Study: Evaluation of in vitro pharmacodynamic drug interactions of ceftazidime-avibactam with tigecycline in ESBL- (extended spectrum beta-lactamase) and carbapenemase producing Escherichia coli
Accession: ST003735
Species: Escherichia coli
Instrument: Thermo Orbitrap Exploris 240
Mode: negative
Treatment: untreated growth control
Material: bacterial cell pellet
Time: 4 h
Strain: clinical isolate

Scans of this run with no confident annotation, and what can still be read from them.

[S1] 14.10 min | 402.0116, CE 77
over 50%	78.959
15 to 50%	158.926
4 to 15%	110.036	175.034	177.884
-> [M-H]- of C9H15N3O11P2, probably Cytidine 5'-diphosphate, N=c1ccn(C2OC(COP(=O)(O)OP(=O)(O)O)C(O)C2O)c(O)n1. Class: Pyrimidine nucleotides.
Ranked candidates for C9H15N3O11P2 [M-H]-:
  Cytidine 5'-diphosphate, N=c1ccn(C2OC(COP(=O)(O)OP(=O)(O)O)C(O)C2O)c(O)n1 (0.90)
  not listed (0.10)

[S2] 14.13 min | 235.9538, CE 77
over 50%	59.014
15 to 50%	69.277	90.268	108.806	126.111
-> Reads as inorganic or metal-containing ion. A better scan would help confirm this.

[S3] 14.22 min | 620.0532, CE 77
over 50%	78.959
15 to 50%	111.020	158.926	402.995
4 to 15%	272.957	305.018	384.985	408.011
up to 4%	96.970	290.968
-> Peaks explained: 402.995 C9H13N2O12P2-, 78.959 O3P-. Tentatively CC(=O)NC1C(OP(=O)(O)OP(=O)(O)OCC2OC(n3ccc(=O)[nH]c3=O)C(O)C2O)OC(C(=O)O)C(O)C1O (C17H25N3O18P2, [M-H]-).
Ranked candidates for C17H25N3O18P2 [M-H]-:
  CC(=O)NC1C(OP(=O)(O)OP(=O)(O)OCC2OC(n3ccc(=O)[nH]c3=O)C(O)C2O)OC(C(=O)O)C(O)C1O (0.69)
  CC(=O)NC1C(O)OC(C(=O)OP(=O)(O)OP(=O)(O)OCC2OC(n3ccc(=O)[nH]c3=O)C(O)C2O)C(O)C1O (0.05)
  CC(=O)NC1C(O)OC(C(=O)OC2C(COP(=O)(O)OP(=O)(O)O)OC(n3ccc(=O)[nH]c3=O)C2O)C(O)C1O (0.04)
  not listed (0.22)

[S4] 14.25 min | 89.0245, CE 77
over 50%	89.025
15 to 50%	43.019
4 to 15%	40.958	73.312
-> Precursor loses CH2O2 to 43.019. Composition C3H5O3-; not identified further. A better scan would help confirm this.

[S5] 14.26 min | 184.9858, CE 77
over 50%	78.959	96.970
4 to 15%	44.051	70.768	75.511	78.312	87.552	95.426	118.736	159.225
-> Main product ions: 96.970 H2O4P-, 78.959 O3P-. Tentatively 2-phosphoglyceric acid, O=C(O)C(CO)OP(=O)(O)O (C3H7O7P, [M-H]-).
Ranked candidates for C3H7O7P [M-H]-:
  2-phosphoglyceric acid, O=C(O)C(CO)OP(=O)(O)O (0.52)
  3-phosphoglyceric acid, O=C(O)C(O)COP(=O)(O)O (0.25)
  phosphono 2,3-dihydroxypropanoate, O=C(OP(=O)(O)O)C(O)CO (0.07)
  not listed (0.16)

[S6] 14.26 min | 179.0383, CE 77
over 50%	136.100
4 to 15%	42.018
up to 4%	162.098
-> Best ion formula, uncertain: C6H11O4S-. This ion alone may not settle the call. Some main peaks are unassigned, so the spectrum may be mixed. The spectrum may be mixed.

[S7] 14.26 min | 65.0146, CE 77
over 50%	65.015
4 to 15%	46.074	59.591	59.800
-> Best ion formula, uncertain: C3HN2-. A better scan would help confirm this.

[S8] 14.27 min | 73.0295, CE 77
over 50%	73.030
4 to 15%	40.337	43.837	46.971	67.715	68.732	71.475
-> Composition C3H5O2-; not identified further. A better scan would help confirm this.

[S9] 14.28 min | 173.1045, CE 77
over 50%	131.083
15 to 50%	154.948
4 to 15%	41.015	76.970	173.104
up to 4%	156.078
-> [M-H]- of C6H14N4O2, probably Arginine, NC(N)=NCCCC(N)C(=O)O. Class: Carboxylic acids and derivatives.
Ranked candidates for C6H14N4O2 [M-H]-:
  Arginine, NC(N)=NCCCC(N)C(=O)O (0.88)
  not listed (0.12)

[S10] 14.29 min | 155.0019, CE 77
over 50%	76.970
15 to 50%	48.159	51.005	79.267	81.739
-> Composition C3H7O5S-; not identified further. A better scan would help confirm this.

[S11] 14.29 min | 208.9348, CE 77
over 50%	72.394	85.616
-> Best ion formula, uncertain: C2H6ClO5S2-. This ion alone may not settle the call. Some main peaks are unassigned, so the spectrum may be mixed.

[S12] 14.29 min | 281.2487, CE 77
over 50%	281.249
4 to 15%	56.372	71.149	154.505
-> Composition C18H33O2-; not identified further. A better scan would help confirm this.

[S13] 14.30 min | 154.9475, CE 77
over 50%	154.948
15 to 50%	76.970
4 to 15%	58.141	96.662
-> Composition C2H3O4S2-; not identified further. This ion alone may not settle the call. The spectrum may be mixed.

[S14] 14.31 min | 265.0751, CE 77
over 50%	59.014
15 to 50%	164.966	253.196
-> Best ion formula, uncertain: C10H17O6S-.

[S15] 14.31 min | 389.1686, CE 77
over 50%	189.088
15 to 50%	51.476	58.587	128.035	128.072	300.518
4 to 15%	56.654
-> Peaks explained: 189.088 C7H13N2O4-, 128.072 C6H10NO2-, 128.035 C5H6NO3-. Likely formula C15H26N4O8 ([M-H]-, ion C15H25N4O8-).
Ranked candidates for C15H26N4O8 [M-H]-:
  alanyl-gamma-glutamyl-meso-diaminopimelic acid, CC(N)C(=O)NC(CCC(=O)NC(CCCC(N)C(=O)O)C(=O)O)C(=O)O (0.49)
  CC(N)C(=O)NC(CCC(=O)O)C(=O)NC(CCCC(N)C(=O)O)C(=O)O (0.07)
  not listed (0.44)

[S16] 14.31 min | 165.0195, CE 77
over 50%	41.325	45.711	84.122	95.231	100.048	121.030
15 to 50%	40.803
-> Precursor loses CO2 to 121.030. Composition C8H5O4-; not identified further. A better scan would help confirm this. Some main peaks are unassigned, so the spectrum may be mixed.

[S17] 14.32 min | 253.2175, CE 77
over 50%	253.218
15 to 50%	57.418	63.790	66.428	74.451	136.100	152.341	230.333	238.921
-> Composition C16H29O2-; not identified further. A better scan would help confirm this. Some main peaks are unassigned, so the spectrum may be mixed. The spectrum may be mixed.

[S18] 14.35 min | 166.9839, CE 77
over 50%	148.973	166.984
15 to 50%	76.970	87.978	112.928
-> Precursor loses H2O to 148.973. Best ion formula, uncertain: C4H7O3S2-. A better scan would help confirm this.

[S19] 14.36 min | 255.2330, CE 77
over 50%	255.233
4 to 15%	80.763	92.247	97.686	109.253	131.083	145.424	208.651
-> Best ion formula, uncertain: C16H31O2-. A better scan would help confirm this.

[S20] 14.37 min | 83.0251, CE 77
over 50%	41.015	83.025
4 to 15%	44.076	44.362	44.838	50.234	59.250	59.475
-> Precursor loses C2H2O to 41.015. Likely formula C3H4N2O ([M-H]-, ion C3H3N2O-). A better scan would help confirm this.
Ranked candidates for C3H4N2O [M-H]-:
  N-cyanoacetamide, CC(=O)NC#N (0.19)
  not listed (0.81)

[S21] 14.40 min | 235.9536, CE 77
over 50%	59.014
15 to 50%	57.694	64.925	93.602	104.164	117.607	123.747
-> Reads as inorganic or metal-containing ion. A better scan would help confirm this.

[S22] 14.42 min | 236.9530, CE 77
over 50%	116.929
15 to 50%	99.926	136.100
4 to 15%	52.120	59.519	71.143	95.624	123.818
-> Reads as inorganic or metal-containing ion. A better scan would help confirm this.

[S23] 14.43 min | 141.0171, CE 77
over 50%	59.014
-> Best ion formula, uncertain: C4H6NaO4-. This ion alone may not settle the call.

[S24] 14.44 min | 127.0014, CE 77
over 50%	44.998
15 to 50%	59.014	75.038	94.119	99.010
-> Probably not a sample metabolite as such: salt cluster ion, C3H4O4Na-. A better scan would help confirm this.

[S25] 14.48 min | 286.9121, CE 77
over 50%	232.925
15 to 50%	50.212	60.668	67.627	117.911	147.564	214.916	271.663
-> Reads as inorganic or metal-containing ion. A better scan would help confirm this.

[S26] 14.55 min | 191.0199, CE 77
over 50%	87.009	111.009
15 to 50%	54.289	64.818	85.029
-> [M-H]- of C6H8O7; a weak lead is Citric acid, O=C(O)CC(O)(CC(=O)O)C(=O)O or something close to it. Class: Carboxylic acids and derivatives.
Ranked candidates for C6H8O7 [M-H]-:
  Citric acid, O=C(O)CC(O)(CC(=O)O)C(=O)O (0.43)
  not listed (0.57)

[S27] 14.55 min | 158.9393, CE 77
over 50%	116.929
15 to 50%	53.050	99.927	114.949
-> Reads as metal adduct ion.

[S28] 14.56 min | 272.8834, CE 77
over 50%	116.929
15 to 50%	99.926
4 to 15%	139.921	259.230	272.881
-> Reads as inorganic or metal-containing ion. A better scan would help confirm this.

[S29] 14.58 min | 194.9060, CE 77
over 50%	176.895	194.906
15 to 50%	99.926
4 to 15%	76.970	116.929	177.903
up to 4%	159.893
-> Reads as inorganic or metal-containing ion.

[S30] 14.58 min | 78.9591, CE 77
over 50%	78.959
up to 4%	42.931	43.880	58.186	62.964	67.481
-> Composition O3P-; not identified further. Possibly formed in the source.

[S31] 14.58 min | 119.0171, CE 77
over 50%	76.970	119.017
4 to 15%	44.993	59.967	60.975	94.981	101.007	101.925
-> Precursor loses H2O to 101.007, C3H6 to 76.970. Best ion formula, uncertain: C4H7O2S-. Class: Sulfonyls.

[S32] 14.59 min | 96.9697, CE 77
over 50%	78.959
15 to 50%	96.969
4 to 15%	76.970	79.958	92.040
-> Precursor loses H2O to 78.959. Composition CH2ClO3-; not identified further. A better scan would help confirm this.
Ranked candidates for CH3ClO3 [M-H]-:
  chloromethanetriol, OC(O)(O)Cl (0.22)
  not listed (0.78)

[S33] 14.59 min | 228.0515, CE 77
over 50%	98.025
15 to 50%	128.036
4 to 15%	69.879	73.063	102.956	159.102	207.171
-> Tentatively 2-(2,5-dioxopyrrolidin-1-yl)pentanedioic acid, O=C(O)CCC(C(=O)O)N1C(=O)CCC1=O (C9H11NO6, [M-H]-). Class: Carboxylic acids and derivatives.
Ranked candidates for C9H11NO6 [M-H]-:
  2-(2,5-dioxopyrrolidin-1-yl)pentanedioic acid, O=C(O)CCC(C(=O)O)N1C(=O)CCC1=O (0.53)
  not listed (0.47)

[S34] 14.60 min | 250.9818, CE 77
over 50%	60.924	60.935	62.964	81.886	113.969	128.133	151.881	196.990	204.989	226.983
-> Reads as inorganic or metal-containing ion.
